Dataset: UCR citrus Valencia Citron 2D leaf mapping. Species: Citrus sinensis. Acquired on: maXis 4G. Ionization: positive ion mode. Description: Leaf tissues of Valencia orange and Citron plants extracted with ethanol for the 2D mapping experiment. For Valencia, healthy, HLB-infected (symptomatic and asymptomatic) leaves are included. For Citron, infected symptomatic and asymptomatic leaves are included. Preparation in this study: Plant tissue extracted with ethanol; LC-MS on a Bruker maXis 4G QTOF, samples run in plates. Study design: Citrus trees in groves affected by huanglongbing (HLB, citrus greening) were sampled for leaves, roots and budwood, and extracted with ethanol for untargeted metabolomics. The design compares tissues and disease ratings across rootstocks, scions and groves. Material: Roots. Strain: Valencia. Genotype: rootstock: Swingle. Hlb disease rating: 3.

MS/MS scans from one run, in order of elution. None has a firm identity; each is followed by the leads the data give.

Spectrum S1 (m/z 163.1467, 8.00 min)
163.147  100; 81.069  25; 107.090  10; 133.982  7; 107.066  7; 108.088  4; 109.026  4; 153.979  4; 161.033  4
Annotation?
The ion is C12H19+. This scan alone may not settle the call.

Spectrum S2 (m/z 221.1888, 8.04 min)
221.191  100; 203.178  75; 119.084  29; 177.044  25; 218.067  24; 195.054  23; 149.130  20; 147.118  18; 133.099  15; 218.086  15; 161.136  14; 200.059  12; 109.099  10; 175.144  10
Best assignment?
The ion is C15H25O+.

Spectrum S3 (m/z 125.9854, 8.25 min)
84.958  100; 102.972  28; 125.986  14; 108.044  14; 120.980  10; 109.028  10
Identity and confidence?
Probably not a sample metabolite as such: calcium adduct ion, CaC3H4NO2+.

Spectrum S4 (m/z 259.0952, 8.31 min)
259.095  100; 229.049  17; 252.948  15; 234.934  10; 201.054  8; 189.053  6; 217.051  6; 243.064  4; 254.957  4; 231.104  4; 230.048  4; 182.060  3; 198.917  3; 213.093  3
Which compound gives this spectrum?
The ion is C15H15O4+. This scan alone may not settle the call.

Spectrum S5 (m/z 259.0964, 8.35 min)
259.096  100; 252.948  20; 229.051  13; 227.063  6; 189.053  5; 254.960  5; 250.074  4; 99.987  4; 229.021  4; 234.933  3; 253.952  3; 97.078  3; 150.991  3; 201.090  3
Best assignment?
Best ion formula, uncertain: C15H15O4+.

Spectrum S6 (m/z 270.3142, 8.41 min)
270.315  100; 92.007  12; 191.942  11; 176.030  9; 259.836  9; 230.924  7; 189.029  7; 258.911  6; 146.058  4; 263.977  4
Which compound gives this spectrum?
Best ion formula, uncertain: C18H40N+. This scan alone may not settle the call.

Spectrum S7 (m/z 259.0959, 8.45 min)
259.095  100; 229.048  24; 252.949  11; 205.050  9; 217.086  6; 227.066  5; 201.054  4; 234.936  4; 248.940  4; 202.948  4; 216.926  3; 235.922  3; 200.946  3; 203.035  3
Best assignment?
Best ion formula, uncertain: C15H15O4+.

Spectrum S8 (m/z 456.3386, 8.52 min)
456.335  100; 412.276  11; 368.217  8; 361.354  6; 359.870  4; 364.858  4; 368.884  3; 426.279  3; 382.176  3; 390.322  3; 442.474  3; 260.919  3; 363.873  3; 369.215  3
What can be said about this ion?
Best ion formula, uncertain: C31H42N3+. This scan alone may not settle the call.

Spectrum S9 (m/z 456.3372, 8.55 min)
456.335  100 (C31H42N3+ precursor); 412.273  18 (C28H34N3+); 413.277  4; 149.059  2; 403.894  1; 368.206  1; 323.937  1; 237.078  1; 426.278  1; 339.905  1; 364.386  1; 399.805  1; 338.844  1; 382.232  1
Best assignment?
Tentatively ethyl violet, CCN(CC)c1ccc(C(=C2C=CC(=[N+](CC)CC)C=C2)c2ccc(N(CC)CC)cc2)cc1 (C31H42N3, [M]+).
Candidates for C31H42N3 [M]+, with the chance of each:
  ethyl violet, CCN(CC)c1ccc(C(=C2C=CC(=[N+](CC)CC)C=C2)c2ccc(N(CC)CC)cc2)cc1 0.66
  other 0.34

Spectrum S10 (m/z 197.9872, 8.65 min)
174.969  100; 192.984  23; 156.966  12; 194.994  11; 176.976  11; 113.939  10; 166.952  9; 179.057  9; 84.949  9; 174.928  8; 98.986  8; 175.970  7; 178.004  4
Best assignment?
Likely inorganic or metal-containing ion.

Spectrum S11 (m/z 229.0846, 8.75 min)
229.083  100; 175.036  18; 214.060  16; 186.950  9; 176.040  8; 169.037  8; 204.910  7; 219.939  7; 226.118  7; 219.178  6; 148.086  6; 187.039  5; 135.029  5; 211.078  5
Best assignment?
The ion is C14H13O3+. This scan alone may not settle the call.

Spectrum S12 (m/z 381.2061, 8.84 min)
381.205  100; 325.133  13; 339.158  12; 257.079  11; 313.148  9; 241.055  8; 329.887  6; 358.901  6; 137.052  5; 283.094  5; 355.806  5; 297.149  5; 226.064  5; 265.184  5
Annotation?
Best ion formula, uncertain: C24H29O4+. This scan alone may not settle the call.

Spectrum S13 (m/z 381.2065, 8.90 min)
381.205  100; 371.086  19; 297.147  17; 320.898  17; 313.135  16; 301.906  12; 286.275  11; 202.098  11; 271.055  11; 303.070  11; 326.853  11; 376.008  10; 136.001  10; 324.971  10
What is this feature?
Best ion formula, uncertain: C24H29O4+. This scan alone may not settle the call.

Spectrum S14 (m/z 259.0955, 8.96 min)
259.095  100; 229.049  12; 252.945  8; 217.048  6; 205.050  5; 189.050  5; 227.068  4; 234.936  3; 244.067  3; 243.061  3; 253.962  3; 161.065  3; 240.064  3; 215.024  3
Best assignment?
Best ion formula, uncertain: C15H15O4+.

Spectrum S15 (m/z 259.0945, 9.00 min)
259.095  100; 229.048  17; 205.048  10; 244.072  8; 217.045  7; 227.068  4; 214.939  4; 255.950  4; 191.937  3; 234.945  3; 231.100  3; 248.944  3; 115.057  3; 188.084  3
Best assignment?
The ion is C15H15O4+. This scan alone may not settle the call.

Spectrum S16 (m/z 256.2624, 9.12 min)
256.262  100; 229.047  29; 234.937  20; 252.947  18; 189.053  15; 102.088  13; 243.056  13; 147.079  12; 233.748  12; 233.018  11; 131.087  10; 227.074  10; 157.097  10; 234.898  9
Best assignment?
Best ion formula, uncertain: C16H34NO+. This scan alone may not settle the call. Some main peaks are unassigned, so the spectrum may be mixed.

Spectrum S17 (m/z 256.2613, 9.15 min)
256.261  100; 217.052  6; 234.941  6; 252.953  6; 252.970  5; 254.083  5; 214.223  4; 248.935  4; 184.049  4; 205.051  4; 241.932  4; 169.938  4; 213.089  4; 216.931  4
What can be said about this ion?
Best ion formula, uncertain: C16H34NO+. This scan alone may not settle the call.

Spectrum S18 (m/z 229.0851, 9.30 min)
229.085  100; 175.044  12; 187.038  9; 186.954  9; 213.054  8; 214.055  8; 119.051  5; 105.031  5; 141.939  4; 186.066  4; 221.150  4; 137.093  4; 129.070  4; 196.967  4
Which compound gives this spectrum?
The ion is C14H13O3+. This scan alone may not settle the call.

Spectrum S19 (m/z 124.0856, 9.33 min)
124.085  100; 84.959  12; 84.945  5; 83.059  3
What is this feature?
Likely inorganic or metal-containing ion. This scan alone may not settle the call.

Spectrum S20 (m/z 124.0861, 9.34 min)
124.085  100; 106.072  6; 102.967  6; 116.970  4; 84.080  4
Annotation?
Best ion formula, uncertain: C6H10N3+.

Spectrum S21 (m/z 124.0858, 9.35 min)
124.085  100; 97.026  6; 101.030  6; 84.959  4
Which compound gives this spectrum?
Best ion formula, uncertain: C6H10N3+. This scan alone may not settle the call.

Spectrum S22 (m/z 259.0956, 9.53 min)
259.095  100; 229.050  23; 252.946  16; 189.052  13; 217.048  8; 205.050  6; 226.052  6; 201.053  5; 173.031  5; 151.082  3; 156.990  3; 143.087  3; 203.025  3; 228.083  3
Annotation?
Best ion formula, uncertain: C15H15O4+.

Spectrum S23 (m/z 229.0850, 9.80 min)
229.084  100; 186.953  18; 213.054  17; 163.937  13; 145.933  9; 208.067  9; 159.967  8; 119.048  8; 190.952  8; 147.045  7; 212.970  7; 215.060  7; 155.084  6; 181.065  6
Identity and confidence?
The ion is C14H13O3+. This scan alone may not settle the call.

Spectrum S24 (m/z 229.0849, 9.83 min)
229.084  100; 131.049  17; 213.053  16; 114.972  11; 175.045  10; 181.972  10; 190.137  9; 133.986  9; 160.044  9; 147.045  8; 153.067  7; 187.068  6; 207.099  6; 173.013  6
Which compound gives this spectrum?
The ion is C14H13O3+. This scan alone may not settle the call.

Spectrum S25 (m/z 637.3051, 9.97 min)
637.306  100 (C33H51O8P2+ precursor); 581.244  45 (C29H43O8P2+); 337.023  16; 525.180  14 (C25H35O8P2+); 582.245  13; 393.086  9 (C15H23O8P2+); 526.180  5; 147.116  3 (C11H15+); 239.045  3 (C11H12O4P+); 227.043  3; 394.085  2
Best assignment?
Best ion formula, uncertain: C33H51O8P2+.

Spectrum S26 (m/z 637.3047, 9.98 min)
637.306  100 (C33H51O8P2+ precursor); 581.244  37 (C29H43O8P2+); 337.023  16; 393.086  13 (C15H23O8P2+); 582.245  10; 525.180  10 (C25H35O8P2+); 147.117  5 (C11H15+); 239.047  3; 469.115  3 (C21H27O8P2+); 338.026  3; 394.089  2; 583.247  2; 526.184  2
Annotation?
Best ion formula, uncertain: C33H51O8P2+.

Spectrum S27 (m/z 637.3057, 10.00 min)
637.306  100 (C33H51O8P2+ precursor); 581.242  39 (C29H43O8P2+); 337.024  16; 525.181  10 (C25H35O8P2+); 582.247  10; 393.086  9 (C15H23O8P2+); 147.116  3 (C11H15+); 583.251  3; 526.187  2; 469.117  2 (C21H27O8P2+); 239.044  2
Which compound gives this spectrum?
Best ion formula, uncertain: C33H51O8P2+.
Candidates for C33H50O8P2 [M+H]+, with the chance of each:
  CC(C)(C)c1ccc(OP2(=O)OCC3(CO2)COP(=O)(Oc2ccc(C(C)(C)C)cc2C(C)(C)C)OC3)c(C(C)(C)C)c1 0.47
  other 0.53

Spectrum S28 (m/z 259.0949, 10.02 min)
259.095  100 (C15H15O4+ precursor); 229.047  25 (C13H9O4+); 227.070  13 (C14H11O3+); 189.053  9 (C11H9O3+); 217.043  8; 205.048  8 (C11H9O4+); 243.062  8 (C14H11O4+); 213.112  5; 204.081  4; 211.070  4; 252.944  4; 177.053  4 (C10H9O3+); 214.865  4; 230.927  4
Best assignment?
Best ion formula, uncertain: C15H15O4+.
Candidates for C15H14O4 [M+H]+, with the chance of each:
  Xanthoxyletin, COc1c2c(cc3oc(=O)ccc13)OC(C)(C)C=C2 0.11
  Luvangetin, COc1c2c(cc3ccc(=O)oc13)C=CC(C)(C)O2 0.05
  Alloxanthoxyletin, COc1cc2oc(=O)ccc2c2c1C=CC(C)(C)O2 0.05
  other 0.79

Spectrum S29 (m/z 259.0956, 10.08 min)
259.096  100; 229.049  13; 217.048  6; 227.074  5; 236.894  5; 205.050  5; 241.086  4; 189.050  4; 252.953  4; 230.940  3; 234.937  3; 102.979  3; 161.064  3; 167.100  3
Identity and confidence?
Best ion formula, uncertain: C15H15O4+.
